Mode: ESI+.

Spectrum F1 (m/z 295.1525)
93.070,12.2% = C7H9+
95.085,15.5% = C7H11+
99.044,13.5% = C5H7O2+
109.065,13.8% = C7H9O+
121.101,12.3% = C9H13+
123.080,13.5% = C8H11O+
125.060,12.3% = C7H9O2+
127.075,13.5% = C7H11O2+
127.112,13.2% = C8H15O+
167.107,12.2% = C10H15O2+
209.117,26.0% = C12H17O3+
259.170,13.8%
277.180,16.7%
295.151,100.0% = C14H24NaO5+ precursor
What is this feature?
Best ion formula, uncertain: C14H24NaO5+. Another ion of the same compound would help confirm this. Confidence 0.84. Eluted at 195 s.

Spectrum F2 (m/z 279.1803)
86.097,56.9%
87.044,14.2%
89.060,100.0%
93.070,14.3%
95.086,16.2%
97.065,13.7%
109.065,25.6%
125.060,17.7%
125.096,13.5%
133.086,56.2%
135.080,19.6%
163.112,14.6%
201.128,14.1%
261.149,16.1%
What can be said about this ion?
Fragments with one fitting formula: 133.086 C6H13O3+, 89.060 C4H9O2+, 87.044 C4H7O2+, 86.097 C5H12N+. Possible markers: 133.086 (polyethylene glycol unit), 89.060 (polyethylene glycol unit), 86.097 (leucine or isoleucine immonium). Eluted at 180 s.

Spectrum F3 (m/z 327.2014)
59.050,61.6% = C3H7O+
71.050,11.7% = C4H7O+
83.049,9.9% = C5H7O+
89.060,100.0% = C4H9O2+
93.070,15.0% = C7H9+
99.044,20.6% = C5H7O2+
107.086,21.2% = C8H11+
109.065,18.3% = C7H9O+
123.080,10.1% = C8H11O+
125.096,18.9% = C8H13O+
127.075,14.3% = C7H11O2+
133.086,51.9% = C6H13O3+
137.060,11.1% = C8H9O2+
143.107,9.4% = C8H15O2+
Best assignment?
Tentatively heptaethylene glycol, OCCOCCOCCOCCOCCOCCOCCO (C14H30O8, [M+H]+). This scan alone may not settle the call. Confidence 0.54. Eluted at 191 s.
Chance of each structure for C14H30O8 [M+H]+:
  heptaethylene glycol, OCCOCCOCCOCCOCCOCCOCCO: 54%
  COCCOCOCCOCCOCCOCOCCOC: 4%
  not listed: 42%

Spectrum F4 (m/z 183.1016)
93.070,6.4% = C7H9+
95.049,45.2% = C6H7O+
95.086,6.0% = C7H11+
97.065,10.7% = C6H9O+
98.984,100.0%
123.044,56.2% = C7H7O2+
123.080,10.3% = C8H11O+
125.060,13.5% = C7H9O2+
127.016,44.6%
137.096,10.2% = C9H13O+
140.047,14.2% = C7H8O3+•
155.047,13.7%
155.070,18.4% = C8H11O3+
165.091,11.3% = C10H13O2+
Best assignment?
Composition C10H15O3+; not identified further. Confidence 0.98. Eluted at 178 s.

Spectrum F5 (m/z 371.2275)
71.049,2.8%
81.070,4.5% = C6H9+
87.044,2.8%
89.060,100.0% = C4H9O2+
97.065,4.9% = C6H9O+
107.086,2.8%
109.065,2.6%
123.080,4.0% = C8H11O+
125.096,3.0%
133.086,52.5% = C6H13O3+
137.060,2.4%
167.070,4.0%
177.113,12.2% = C8H17O4+
219.066,13.7%
Annotation?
Likely Octaethylene glycol, OCCOCCOCCOCCOCCOCCOCCOCCO or a close isomer (C16H34O9, [M+H]+). Class: Organooxygen compounds. Confidence 0.89. Eluted at 195 s.
Chance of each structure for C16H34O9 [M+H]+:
  Octaethylene glycol, OCCOCCOCCOCCOCCOCCOCCOCCO: 44%
  not listed: 56%

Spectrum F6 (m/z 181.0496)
65.039,7.9% = C5H5+
67.055,5.5% = C5H7+
85.029,7.1% = C4H5O2+
93.070,7.7% = C7H9+
95.049,9.2% = C6H7O+
105.034,11.3% = C7H5O+
110.036,5.4% = C6H6O2+•
121.101,8.5%
123.080,8.3%
125.060,6.1% = C7H9O2+
153.055,5.8% = C8H9O3+
163.076,10.5%
171.065,17.3%
181.050,100.0% = C9H9O4+ precursor
Which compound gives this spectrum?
Composition C9H9O4+; not identified further. Confidence 1.00. Eluted at 196 s.

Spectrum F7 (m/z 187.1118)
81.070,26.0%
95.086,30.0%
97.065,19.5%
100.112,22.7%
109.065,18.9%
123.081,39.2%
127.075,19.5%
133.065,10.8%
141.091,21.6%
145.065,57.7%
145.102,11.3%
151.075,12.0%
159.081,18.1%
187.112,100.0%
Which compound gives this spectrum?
Precursor loses C2H4 to 159.081, C2H2O to 145.102, C3H6 to 145.065, C6H6 to 109.065. Fragments with one fitting formula: 109.065 C7H9O+, 95.086 C7H11+, 81.070 C6H9+. Eluted at 182 s.

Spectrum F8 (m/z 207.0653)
91.054,16.2% = C7H7+
99.044,24.3% = C5H7O2+
109.029,21.1% = C6H5O2+
119.049,26.3% = C8H7O+
121.065,10.7% = C8H9O+
137.096,16.2%
147.044,32.9% = C9H7O2+
149.096,37.2%
151.076,20.8% = C9H11O2+
161.096,23.2%
164.047,29.8% = C9H8O3+•
179.070,35.1% = C10H11O3+
192.042,12.1% = C10H8O4+•
207.065,100.0% = C11H11O4+ precursor
Best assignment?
Composition C11H11O4+; not identified further. Confidence 1.00. Eluted at 189 s.

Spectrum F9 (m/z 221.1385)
87.044,2.8%
89.060,100.0% = C4H9O2+
119.085,2.3%
133.086,28.3% = C6H13O3+
149.060,15.2%
161.096,2.2%
177.091,15.2%
Identity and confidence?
Ion C10H21O5+, likely [M+H]+ of C10H20O5; structure open. Class: Organooxygen compounds. Confidence 0.88. Eluted at 178 s.
Chance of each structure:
  15-Crown-5, C1COCCOCCOCCOCCO1 as [M+H]+: 46%
  pentaethylene glycol, OCCOCCOCCOCCOCCO as [M+H-H2O]+: 20%
  1,2,5,8,11-pentaoxacyclopentadecane, C1CCOOCCOCCOCCOC1 as [M+H]+: 5%
  not listed: 29%

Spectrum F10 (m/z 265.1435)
93.070,21.6% = C7H9+
95.049,30.3% = C6H7O+
95.086,20.4% = C7H11+
99.044,22.0% = C5H7O2+
109.065,23.1% = C7H9O+
111.044,27.0% = C6H7O2+
119.085,22.6% = C9H11+
122.071,47.9%
147.080,23.9% = C10H11O+
159.117,27.5% = C12H15+
175.076,20.9% = C11H11O2+
193.086,28.1% = C11H13O3+
247.133,40.1% = C15H19O3+
265.144,100.0% = C15H21O4+ precursor
Identity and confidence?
Ion C15H21O4+, likely [M+H]+ of C15H20O4; structure open. Confidence 0.84. Eluted at 189 s.

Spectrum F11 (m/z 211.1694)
71.050,14.6% = C4H7O+
93.070,12.4% = C7H9+
95.086,12.6% = C7H11+
99.044,21.3% = C5H7O2+
105.034,52.5%
105.070,18.4% = C8H9+
107.086,37.6% = C8H11+
109.065,16.1% = C7H9O+
119.086,28.2%
133.101,18.5% = C10H13+
149.060,100.0%
153.091,48.8% = C9H13O2+
175.148,12.9% = C13H19+
193.123,13.8%
Best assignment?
Ion C13H23O2+, likely [M+H]+ of C13H22O2; structure open. Confidence 0.90. Eluted at 189 s.

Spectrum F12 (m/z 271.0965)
83.049,11.6% = C5H7O+
91.054,13.4% = C7H7+
95.049,9.6% = C6H7O+
99.044,11.5% = C5H7O2+
119.049,14.7% = C8H7O+
137.060,10.0% = C8H9O2+
153.070,12.9% = C12H9+
165.070,49.1% = C13H9+
183.081,48.9% = C13H11O+
193.064,16.6% = C14H9O+
211.076,55.2% = C14H11O2+
221.060,20.1% = C15H9O2+
239.070,11.1% = C15H11O3+
271.097,100.0% = C16H15O4+ precursor
Best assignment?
[M+H]+ of C16H14O4; a weak lead is COc1cc(C=Cc2ccc(O)c(C=O)c2)ccc1O or something close to it. Confidence 0.50. Eluted at 194 s.
Chance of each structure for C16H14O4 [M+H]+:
  COc1cc(C=Cc2ccc(O)c(C=O)c2)ccc1O: 12%
  COc1cc(C=Cc2ccc(O)cc2)cc(C=O)c1O (in silico): 5%
  not listed: 83%

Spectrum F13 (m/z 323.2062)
59.050,5.8% = C3H7O+
87.044,13.7% = C4H7O2+
89.060,100.0% = C4H9O2+
95.086,3.9%
99.044,6.5% = C5H7O2+
109.065,8.2% = C7H9O+
111.081,4.3% = C7H11O+
123.081,4.3% = C8H11O+
125.096,4.1% = C8H13O+
131.070,6.1% = C6H11O3+
133.086,25.2% = C6H13O3+
153.092,4.9% = C9H13O2+
177.113,4.9% = C8H17O4+
305.175,4.6%
Best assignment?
Best ion formula, uncertain: C15H31O7+. Another ion of the same compound would help confirm this. Confidence 0.84. Eluted at 186 s.

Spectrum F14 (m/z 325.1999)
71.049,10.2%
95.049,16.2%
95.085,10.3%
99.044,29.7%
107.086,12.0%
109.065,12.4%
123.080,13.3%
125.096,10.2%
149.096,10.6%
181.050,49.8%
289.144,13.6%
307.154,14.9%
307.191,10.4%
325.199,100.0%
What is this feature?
Fragments with one fitting formula: 149.096 C10H13O+, 125.096 C8H13O+, 123.080 C8H11O+, 109.065 C7H9O+, 107.086 C8H11+, 99.044 C5H7O2+, 95.085 C7H11+, 95.049 C6H7O+, 71.049 C4H7O+. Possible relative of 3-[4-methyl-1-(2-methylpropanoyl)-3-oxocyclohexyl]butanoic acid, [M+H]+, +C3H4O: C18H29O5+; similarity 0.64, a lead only. Eluted at 181 s.

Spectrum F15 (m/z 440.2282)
107.049,3.3%
131.049,4.6% = C9H7O+
151.075,4.4% = C9H11O2+
161.060,7.7% = C10H9O2+
163.075,18.3% = C10H11O2+
167.070,100.0% = C9H11O3+
177.091,3.2%
179.070,3.9%
181.086,5.3% = C10H13O3+
193.086,23.0% = C11H13O3+
233.117,4.2% = C14H17O3+
237.112,3.2%
355.154,7.8% = C21H23O5+
405.191,5.2% = C22H29O7+
Annotation?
Tentatively 5,5'-Dimethoxysecoisolariciresinol, COc1cc(CC(CO)C(CO)Cc2cc(OC)c(O)c(OC)c2)cc(OC)c1O (C22H30O8, [M+NH4]+). Class: Dibenzylbutane lignans. Confidence 0.54. Eluted at 178 s.
Chance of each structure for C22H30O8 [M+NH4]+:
  5,5'-Dimethoxysecoisolariciresinol, COc1cc(CC(CO)C(CO)Cc2cc(OC)c(O)c(OC)c2)cc(OC)c1O: 54%
  not listed: 46%

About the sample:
Organism or sample type: Homo sapiens
Instrument: Q Exactive
Material: skin swab
Title: Pharm vs Control Skin study
Accession: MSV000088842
